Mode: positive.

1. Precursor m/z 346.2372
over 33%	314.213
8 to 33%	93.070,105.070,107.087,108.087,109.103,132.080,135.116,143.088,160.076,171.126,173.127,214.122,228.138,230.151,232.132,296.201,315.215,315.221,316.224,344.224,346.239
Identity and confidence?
Likely formula C21H31NO3 ([M+H]+, ion C21H32NO3+). Elutes at 7.5 min.

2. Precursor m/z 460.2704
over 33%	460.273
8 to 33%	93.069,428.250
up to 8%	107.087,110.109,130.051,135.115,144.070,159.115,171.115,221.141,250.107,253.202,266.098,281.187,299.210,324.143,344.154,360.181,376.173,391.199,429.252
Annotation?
Fragments with one fitting formula: 130.051 C5H8NO3+, 93.069 C7H9+. Elutes at 7.6 min.

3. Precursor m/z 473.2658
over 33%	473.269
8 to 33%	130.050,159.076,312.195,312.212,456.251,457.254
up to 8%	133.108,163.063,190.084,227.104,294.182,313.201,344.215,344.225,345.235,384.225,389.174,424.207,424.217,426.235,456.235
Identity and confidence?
Precursor loses C5H7NO3 to 344.225. Fragments with one fitting formula: 159.076 C6H11N2O3+, 130.050 C5H8NO3+. Elutes at 7.3 min.

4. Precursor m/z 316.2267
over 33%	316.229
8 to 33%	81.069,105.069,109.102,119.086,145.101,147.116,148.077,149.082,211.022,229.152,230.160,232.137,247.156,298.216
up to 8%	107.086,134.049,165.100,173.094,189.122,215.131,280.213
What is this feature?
Composition C20H30NO2+; not identified further. Elutes at 7.3 min.

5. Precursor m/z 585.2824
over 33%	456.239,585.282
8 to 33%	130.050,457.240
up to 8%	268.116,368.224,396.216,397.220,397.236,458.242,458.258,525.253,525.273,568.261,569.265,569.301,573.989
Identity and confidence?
Precursor loses C5H7NO3 to 456.239. Fragments with one fitting formula: 130.050 C5H8NO3+. Elutes at 7.5 min.

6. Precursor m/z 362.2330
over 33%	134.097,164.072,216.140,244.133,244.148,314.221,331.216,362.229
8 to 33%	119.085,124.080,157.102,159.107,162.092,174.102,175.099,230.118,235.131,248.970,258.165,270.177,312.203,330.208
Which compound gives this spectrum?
Tentative composition C21H32NO4+. A better scan would help confirm this. Elutes at 7.4 min.

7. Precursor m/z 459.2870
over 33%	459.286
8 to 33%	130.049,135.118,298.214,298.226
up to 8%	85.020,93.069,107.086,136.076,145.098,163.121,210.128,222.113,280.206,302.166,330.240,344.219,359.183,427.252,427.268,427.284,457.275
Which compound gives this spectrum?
Tentative composition C26H39N2O5+. A better scan would help confirm this. Elutes at 7.4 min.

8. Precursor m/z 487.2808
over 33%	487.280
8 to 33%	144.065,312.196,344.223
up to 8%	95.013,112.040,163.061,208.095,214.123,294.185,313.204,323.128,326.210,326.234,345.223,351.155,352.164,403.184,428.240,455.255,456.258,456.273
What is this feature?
Precursor loses CH4O to 455.255. Fragments with one fitting formula: 144.065 C6H10NO3+, 112.040 C5H6NO2+, 95.013 C5H3O2+. Elutes at 7.5 min.

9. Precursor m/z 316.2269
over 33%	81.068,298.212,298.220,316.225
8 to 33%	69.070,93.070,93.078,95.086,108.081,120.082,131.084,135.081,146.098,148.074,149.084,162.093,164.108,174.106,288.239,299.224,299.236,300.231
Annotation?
Fragments with one fitting formula: 135.081 C9H11O+, 108.081 C7H10N+, 95.086 C7H11+, 93.070 C7H9+, 69.070 C5H9+. Elutes at 7.6 min.

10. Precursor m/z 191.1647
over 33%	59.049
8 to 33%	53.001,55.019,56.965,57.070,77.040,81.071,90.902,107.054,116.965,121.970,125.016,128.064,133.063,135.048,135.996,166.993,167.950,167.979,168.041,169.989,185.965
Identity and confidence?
Composition C10H23O3+; not identified further. A better scan would help confirm this. Some main peaks are unassigned, so the spectrum may be mixed. Elutes at 7.4 min.

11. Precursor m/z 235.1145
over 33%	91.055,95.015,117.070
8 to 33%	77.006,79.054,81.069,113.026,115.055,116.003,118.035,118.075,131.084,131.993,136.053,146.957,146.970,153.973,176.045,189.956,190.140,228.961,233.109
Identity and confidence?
Fragments with one fitting formula: 117.070 C9H9+, 91.055 C7H7+, 81.069 C6H9+, 79.054 C6H7+. Often a marker: 91.055 (benzyl or tropylium); isomers are possible. Elutes at 7.4 min.

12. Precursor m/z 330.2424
over 33%	149.084 [C9H11NO+•],298.216 [C20H28NO+ (loss of CH4O)],330.243 [C21H32NO2+ (precursor)]
8 to 33%	93.070 [C7H9+],107.086 [C8H11+],148.076 [C9H10NO+],246.148 [C15H20NO2+ (loss of C6H12)],261.172 [C16H23NO2+•],299.219
up to 8%	105.069 [C8H9+],109.102 [C8H13+],120.082 [C8H10N+],134.060 [C8H8NO+],135.117 [C10H15+],150.088,162.091 [C10H12NO+],174.091 [C11H12NO+],176.104,214.119,230.156,262.177,280.207 [C20H26N+ (loss of CH6O2)]
What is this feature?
Likely formula C21H31NO2 ([M+H]+, ion C21H32NO2+). (p = 0.85). Elutes at 7.5 min.

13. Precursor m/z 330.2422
over 33%	149.083 [C9H11NO+•],298.216 [C20H28NO+ (loss of CH4O)],330.243 [C21H32NO2+ (precursor)]
8 to 33%	148.075 [C9H10NO+],246.149 [C15H20NO2+ (loss of C6H12)],261.172 [C16H23NO2+•],299.220
up to 8%	69.070 [C5H9+],91.054 [C7H7+],93.070 [C7H9+],105.070 [C8H9+],107.086 [C8H11+],109.101 [C8H13+],120.081 [C8H10N+],133.088,134.059 [C8H8NO+],135.116 [C10H15+],150.089,214.122 [C14H16NO+],230.155 [C15H20NO+],262.176,280.206 [C20H26N+ (loss of CH6O2)]
Annotation?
Likely formula C21H31NO2 ([M+H]+, ion C21H32NO2+). (p = 0.85). Elutes at 7.5 min.

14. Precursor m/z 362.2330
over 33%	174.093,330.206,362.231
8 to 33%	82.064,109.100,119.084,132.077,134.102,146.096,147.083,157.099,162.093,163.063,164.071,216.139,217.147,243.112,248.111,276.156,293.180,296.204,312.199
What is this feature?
Tentative composition C21H32NO4+. Elutes at 7.4 min.

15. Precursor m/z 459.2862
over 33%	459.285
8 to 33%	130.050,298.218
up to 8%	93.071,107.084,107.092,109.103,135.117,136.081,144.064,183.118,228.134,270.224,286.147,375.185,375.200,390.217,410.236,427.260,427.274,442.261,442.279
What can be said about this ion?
Tentative composition C26H39N2O5+. A better scan would help confirm this. Elutes at 7.4 min.

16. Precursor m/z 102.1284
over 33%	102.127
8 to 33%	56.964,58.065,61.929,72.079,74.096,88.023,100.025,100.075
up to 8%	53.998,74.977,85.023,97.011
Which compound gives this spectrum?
Fragments with one fitting formula: 74.096 C4H12N+, 58.065 C3H8N+. Elutes at 7.4 min.

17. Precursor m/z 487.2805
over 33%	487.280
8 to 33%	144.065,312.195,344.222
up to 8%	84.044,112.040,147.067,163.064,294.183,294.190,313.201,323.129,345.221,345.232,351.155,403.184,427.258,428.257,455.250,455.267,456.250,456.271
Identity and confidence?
Fragments with one fitting formula: 144.065 C6H10NO3+, 112.040 C5H6NO2+, 84.044 C4H6NO+. Candidate ion formulas, none certain: C27H39N2O6+, score 0.15. Elutes at 7.5 min.

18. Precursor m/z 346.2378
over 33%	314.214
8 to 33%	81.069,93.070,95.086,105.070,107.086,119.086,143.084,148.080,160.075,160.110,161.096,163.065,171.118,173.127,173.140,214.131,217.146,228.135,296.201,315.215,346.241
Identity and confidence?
Tentative composition C21H32NO3+. Elutes at 7.5 min.

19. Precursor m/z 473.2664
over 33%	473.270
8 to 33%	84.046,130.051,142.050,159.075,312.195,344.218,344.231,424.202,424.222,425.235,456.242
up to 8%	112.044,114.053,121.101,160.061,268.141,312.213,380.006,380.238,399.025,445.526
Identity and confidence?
Precursor loses NH3 to 456.242. Fragments with one fitting formula: 159.075 C6H11N2O3+, 142.050 C6H8NO3+, 121.101 C9H13+. Elutes at 7.3 min.

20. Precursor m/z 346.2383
over 33%	314.212 [C20H28NO2+ (loss of CH4O)]
8 to 33%	81.069,93.069 [C7H9+],95.086 [C7H11+],107.085 [C8H11+],109.101 [C8H13+],121.101 [C9H13+],131.082,148.077,159.081 [C11H11O+],160.077,188.103,214.123 [C14H16NO+],232.130,296.201 [C20H26NO+ (loss of CH6O2)],297.193,315.215,344.224,346.234 [C21H32NO3+ (precursor)]
up to 8%	105.070 [C8H9+],112.077 [C6H10NO+],129.070 [C10H9+]
Identity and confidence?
Likely formula C21H31NO3 ([M+H]+, ion C21H32NO3+). A better scan would help confirm this. (p = 0.74). Elutes at 7.5 min.
Ranked candidates for C21H31NO3 [M+H]+: COC(=O)C1CCC2C3CCC4N(C)C(=O)C=CC4(C)C3CCC12C, p=0.26; COC(=O)C1CCC2C3CC=C4N(C)C(=O)CCC4(C)C3CCC12C, p=0.03; something else, p=0.71

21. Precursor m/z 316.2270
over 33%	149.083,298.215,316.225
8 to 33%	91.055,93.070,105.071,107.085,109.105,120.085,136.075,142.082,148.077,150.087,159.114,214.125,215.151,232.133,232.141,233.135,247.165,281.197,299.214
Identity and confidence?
Composition C20H30NO2+; not identified further. Elutes at 7.3 min.

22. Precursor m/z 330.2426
over 33%	149.083 [C9H11NO+•],298.216 [C20H28NO+ (loss of CH4O)],330.242 [C21H32NO2+ (precursor)]
8 to 33%	93.070 [C7H9+],148.075 [C9H10NO+],246.147,261.172 [C16H23NO2+•],299.220
up to 8%	69.069 [C5H9+],91.055 [C7H7+],107.086 [C8H11+],109.102,120.081 [C8H10N+],134.061 [C8H8NO+],134.097 [C9H12N+],135.117 [C10H15+],146.096 [C10H12N+],150.089,174.092 [C11H12NO+],214.123 [C14H16NO+],262.177,280.206 [C20H26N+ (loss of CH6O2)]
Which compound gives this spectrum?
Likely formula C21H31NO2 ([M+H]+, ion C21H32NO2+). (p = 0.85). Elutes at 7.5 min.

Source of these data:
Source: Dictyotales
MS platform: UHPLC-ESI-MS qTof
Preparation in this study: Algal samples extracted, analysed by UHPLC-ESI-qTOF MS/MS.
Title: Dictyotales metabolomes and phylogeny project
